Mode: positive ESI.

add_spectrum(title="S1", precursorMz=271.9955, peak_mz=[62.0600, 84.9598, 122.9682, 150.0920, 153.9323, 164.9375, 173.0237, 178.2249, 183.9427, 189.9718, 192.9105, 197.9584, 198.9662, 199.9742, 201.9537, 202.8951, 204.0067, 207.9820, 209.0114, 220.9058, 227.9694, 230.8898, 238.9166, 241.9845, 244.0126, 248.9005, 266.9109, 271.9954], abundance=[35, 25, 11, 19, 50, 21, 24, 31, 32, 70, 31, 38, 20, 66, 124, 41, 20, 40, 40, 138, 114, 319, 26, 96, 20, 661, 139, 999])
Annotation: Reads as inorganic or metal-containing ion. CE 15.

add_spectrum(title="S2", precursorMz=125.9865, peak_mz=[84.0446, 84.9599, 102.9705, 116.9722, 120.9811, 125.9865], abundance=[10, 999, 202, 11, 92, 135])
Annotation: Reads as calcium adduct ion (CaC3H4NO2+). CE 10.

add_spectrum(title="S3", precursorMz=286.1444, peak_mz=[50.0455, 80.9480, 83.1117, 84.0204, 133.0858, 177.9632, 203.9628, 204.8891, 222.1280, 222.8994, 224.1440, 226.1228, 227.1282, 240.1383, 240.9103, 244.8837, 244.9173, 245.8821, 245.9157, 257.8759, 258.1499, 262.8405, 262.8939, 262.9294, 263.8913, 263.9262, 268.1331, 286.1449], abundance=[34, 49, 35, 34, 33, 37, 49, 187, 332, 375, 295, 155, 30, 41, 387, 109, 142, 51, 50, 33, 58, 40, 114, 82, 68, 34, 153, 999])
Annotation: Likely formula C17H19NO3 ([M+H]+, ion C17H20NO3+). CE 15.

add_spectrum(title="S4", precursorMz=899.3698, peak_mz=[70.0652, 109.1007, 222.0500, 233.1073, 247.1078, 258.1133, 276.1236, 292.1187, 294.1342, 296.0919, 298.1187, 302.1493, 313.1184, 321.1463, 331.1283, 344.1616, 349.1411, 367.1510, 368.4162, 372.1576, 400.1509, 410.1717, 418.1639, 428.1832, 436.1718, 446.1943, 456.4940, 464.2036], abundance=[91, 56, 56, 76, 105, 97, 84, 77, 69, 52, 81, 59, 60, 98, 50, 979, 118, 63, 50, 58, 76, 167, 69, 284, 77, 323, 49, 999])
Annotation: Tentative composition C42H55N6O16+. CE 25.
Peak assignments: m/z 70.0652 C4H8N+ | m/z 109.1007 C8H13+ | m/z 233.1073 C16H13N2+ | m/z 247.1078 C13H15N2O3+ | m/z 258.1133 C15H16NO3+ | m/z 276.1236 C15H18NO4+ | m/z 292.1187 C15H18NO5+ | m/z 294.1342 C15H20NO5+ | m/z 296.0919 C17H14NO4+ | m/z 298.1187 C16H16N3O3+ | m/z 313.1184 C17H17N2O4+ | m/z 321.1463 C17H17N6O+ | m/z 344.1616 C18H22N3O4+ | m/z 349.1411 C18H17N6O2+ | m/z 400.1509 C20H22N3O6+ | m/z 410.1717 C22H24N3O5+ | m/z 428.1832 C22H26N3O6+ | m/z 436.1718 C20H26N3O8+ | m/z 464.2036 C22H30N3O8+

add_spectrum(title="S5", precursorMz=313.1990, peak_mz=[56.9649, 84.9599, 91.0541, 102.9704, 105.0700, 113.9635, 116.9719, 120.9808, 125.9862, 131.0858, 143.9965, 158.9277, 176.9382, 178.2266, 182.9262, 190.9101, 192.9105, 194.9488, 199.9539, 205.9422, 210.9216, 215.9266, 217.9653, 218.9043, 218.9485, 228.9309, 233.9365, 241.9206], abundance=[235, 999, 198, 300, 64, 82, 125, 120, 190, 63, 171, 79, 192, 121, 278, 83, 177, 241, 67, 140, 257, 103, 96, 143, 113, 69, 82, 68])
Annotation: Small ions: 131.0858 C10H11+, 105.0700 C8H9+, 91.0541 C7H7+. CE 60.

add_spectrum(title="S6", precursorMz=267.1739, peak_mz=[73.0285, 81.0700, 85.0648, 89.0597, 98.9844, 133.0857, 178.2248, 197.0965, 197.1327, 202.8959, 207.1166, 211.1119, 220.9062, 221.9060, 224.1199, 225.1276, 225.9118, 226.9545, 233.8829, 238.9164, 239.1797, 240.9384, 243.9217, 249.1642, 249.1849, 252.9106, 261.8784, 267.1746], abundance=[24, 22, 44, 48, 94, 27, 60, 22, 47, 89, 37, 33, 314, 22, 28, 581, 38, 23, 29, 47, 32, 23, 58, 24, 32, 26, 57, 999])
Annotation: Neutral losses: C3H6 to 225.1276. Small ions: 89.0597 C4H9O2+, 85.0648 C5H9O+. CE 20.

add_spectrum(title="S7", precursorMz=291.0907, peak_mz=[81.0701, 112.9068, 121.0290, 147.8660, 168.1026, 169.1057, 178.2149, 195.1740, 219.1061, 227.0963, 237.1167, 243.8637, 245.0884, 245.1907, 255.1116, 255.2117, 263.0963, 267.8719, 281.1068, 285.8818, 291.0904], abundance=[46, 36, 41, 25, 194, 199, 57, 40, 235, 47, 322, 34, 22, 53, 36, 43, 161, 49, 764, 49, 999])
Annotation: Neutral losses: CO to 263.0963. Small ions: 81.0701 C6H9+. CE 20.

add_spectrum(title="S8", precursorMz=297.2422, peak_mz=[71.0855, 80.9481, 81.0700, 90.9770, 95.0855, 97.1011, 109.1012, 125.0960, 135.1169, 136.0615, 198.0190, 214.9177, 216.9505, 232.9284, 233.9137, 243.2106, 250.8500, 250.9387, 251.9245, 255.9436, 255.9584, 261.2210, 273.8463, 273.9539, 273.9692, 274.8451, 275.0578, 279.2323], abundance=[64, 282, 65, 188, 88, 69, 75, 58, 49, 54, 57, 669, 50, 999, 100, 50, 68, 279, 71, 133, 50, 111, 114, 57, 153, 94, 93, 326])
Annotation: Tentative composition C18H33O3+. Some main peaks are unassigned, so the spectrum may be mixed. CE 20.

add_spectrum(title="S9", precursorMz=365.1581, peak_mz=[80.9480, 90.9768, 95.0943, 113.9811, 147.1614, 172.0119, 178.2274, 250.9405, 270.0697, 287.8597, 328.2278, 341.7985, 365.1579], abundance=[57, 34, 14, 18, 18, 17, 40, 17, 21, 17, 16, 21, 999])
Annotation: Composition C14H30KO8+; not identified further. Another ion of the same compound would help confirm this. CE 20.

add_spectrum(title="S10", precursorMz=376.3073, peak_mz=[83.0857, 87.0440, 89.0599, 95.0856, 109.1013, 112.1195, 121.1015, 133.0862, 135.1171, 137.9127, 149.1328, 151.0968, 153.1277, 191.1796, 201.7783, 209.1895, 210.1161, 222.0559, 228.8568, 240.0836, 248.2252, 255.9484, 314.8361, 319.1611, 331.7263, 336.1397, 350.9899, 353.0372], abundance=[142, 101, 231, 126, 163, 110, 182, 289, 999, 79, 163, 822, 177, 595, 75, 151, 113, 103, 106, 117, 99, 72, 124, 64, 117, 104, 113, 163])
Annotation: Tentative composition C20H42NO5+. CE 20.
Peak assignments: m/z 83.0857 C6H11+ | m/z 87.0440 C4H7O2+ | m/z 95.0856 C7H11+ | m/z 109.1013 C8H13+ | m/z 121.1015 C9H13+ | m/z 135.1171 C10H15+ | m/z 149.1328 C11H17+ | m/z 151.0968 C6H15O4+ | m/z 153.1277 C10H17O+ | m/z 191.1796 C14H23+

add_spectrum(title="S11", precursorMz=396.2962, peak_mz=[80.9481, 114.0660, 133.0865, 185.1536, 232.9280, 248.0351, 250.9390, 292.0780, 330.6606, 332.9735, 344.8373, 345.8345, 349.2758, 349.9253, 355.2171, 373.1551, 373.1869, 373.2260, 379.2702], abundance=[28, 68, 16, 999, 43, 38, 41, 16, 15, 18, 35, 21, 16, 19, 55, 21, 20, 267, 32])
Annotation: Tentative formulas, best first: C19H42NO7+ 0.36. Small ions: 114.0660 C4H8N3O+. CE 20.

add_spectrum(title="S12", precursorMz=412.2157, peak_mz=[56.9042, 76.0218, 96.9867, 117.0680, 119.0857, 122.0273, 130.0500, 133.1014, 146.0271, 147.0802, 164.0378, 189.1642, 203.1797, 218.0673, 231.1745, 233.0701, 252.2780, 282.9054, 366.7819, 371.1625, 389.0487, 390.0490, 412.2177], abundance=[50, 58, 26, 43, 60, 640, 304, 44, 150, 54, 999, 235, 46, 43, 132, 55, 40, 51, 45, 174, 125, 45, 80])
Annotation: Likely formula C21H33NO5S ([M+H]+, ion C21H34NO5S+). Class: Carboxylic acids and derivatives. CE 20.
Peak assignments: m/z 76.0218 C2H6NS+ | m/z 119.0857 C9H11+ | m/z 122.0273 C3H8NO2S+ | m/z 130.0500 C5H8NO3+ | m/z 133.1014 C10H13+ | m/z 146.0271 C5H8NO2S+ | m/z 147.0802 C10H11O+ | m/z 164.0378 C5H10NO3S+ | m/z 189.1642 C14H21+ | m/z 203.1797 C15H23+ | m/z 231.1745 C16H23O+ | m/z 412.2177 precursor
Structure candidates for C21H33NO5S [M+H]+, most likely first: CCCCCCCC=CC=CC=CC(CC(=O)O)SCC(NC(C)=O)C(=O)O (in silico): 0.10 | none of these: 0.90

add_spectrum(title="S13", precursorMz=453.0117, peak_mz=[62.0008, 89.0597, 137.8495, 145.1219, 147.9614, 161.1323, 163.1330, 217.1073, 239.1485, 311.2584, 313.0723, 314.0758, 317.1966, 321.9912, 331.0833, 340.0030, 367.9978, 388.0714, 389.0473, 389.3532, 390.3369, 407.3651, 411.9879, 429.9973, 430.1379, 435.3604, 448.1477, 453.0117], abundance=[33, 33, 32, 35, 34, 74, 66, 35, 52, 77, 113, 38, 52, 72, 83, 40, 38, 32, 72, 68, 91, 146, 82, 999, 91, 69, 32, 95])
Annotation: Small ions: 163.1330 C8H19O3+, 161.1323 C12H17+. CE 20.

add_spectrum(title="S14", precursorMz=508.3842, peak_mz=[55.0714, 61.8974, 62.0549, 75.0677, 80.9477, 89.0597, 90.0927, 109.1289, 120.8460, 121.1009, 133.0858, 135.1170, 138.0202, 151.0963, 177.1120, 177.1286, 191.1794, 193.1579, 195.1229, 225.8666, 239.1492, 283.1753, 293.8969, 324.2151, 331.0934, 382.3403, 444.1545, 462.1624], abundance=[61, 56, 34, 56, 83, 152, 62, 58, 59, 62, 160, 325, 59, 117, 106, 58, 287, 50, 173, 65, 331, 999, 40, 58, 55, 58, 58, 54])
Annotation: Tentative composition C26H54NO8+. CE 20.
Peak assignments: m/z 89.0597 C4H9O2+ | m/z 121.1009 C9H13+ | m/z 133.0858 C6H13O3+ | m/z 135.1170 C10H15+ | m/z 151.0963 C6H15O4+ | m/z 177.1120 C8H17O4+ | m/z 177.1286 C12H17O+ | m/z 191.1794 C14H23+ | m/z 195.1229 C8H19O5+ | m/z 239.1492 C10H23O6+ | m/z 283.1753 C12H27O7+

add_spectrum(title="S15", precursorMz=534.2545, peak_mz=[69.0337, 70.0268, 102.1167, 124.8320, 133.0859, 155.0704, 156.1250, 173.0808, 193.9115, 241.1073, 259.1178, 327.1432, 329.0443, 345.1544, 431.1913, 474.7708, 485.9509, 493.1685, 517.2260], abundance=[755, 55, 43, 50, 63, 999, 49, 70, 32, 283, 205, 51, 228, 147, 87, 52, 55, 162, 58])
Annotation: [M+NH4]+ of C24H36O12; best candidate, uncertain: CC1CC(=O)OC(C)CC(=O)OC(C)CC(=O)OC(C)CC(=O)OC(C)CC(=O)OC(C)CC(=O)O1. CE 20.
Peak assignments: m/z 69.0337 C4H5O+ | m/z 133.0859 C6H13O3+ | m/z 155.0704 C8H11O3+ | m/z 173.0808 C8H13O4+ | m/z 241.1073 C12H17O5+ | m/z 259.1178 C12H19O6+ | m/z 345.1544 C16H25O8+ | m/z 431.1913 C20H31O10+
Structure candidates for C24H36O12 [M+NH4]+, most likely first: CC1CC(=O)OC(C)CC(=O)OC(C)CC(=O)OC(C)CC(=O)OC(C)CC(=O)OC(C)CC(=O)O1: 0.51 | none of these: 0.49

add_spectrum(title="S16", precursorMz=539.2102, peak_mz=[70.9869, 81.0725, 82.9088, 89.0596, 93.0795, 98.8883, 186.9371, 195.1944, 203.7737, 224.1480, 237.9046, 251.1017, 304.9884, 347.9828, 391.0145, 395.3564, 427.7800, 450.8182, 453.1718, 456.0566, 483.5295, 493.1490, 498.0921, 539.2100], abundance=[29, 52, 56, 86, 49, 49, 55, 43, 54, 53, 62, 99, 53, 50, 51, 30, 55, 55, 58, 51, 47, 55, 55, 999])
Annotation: Composition C24H36NaO12+; not identified further. Another ion of the same compound would help confirm this. CE 20.

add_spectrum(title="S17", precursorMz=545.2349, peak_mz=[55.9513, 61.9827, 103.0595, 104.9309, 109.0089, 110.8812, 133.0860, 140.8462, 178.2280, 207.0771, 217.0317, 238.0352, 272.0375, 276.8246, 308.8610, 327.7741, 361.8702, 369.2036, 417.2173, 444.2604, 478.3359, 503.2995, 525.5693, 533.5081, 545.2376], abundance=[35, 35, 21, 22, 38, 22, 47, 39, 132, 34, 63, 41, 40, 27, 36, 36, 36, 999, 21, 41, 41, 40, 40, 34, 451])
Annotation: Tentative composition C27H38NaO10+. A better scan would help confirm this. CE 20.
Peak assignments: m/z 133.0860 C6H13O3+ | m/z 217.0317 C6H10NaO7+ | m/z 369.2036 C21H30NaO4+ | m/z 545.2376 precursor

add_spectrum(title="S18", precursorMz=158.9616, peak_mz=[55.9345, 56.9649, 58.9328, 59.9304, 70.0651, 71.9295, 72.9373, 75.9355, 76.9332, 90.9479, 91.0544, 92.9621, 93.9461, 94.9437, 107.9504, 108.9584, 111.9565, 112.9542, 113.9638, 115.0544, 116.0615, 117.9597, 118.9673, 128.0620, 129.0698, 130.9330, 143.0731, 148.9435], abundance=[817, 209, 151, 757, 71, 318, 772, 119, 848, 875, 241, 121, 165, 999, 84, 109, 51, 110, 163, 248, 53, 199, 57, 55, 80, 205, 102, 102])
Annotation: Reads as inorganic or metal-containing ion. CE 60.

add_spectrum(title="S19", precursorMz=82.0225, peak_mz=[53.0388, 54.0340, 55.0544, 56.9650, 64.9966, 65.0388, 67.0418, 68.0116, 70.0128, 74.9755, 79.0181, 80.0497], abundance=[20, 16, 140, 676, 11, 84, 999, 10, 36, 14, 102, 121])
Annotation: Unknown. CE 25.

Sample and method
Organism listed for the study: Homo sapiens
Dataset: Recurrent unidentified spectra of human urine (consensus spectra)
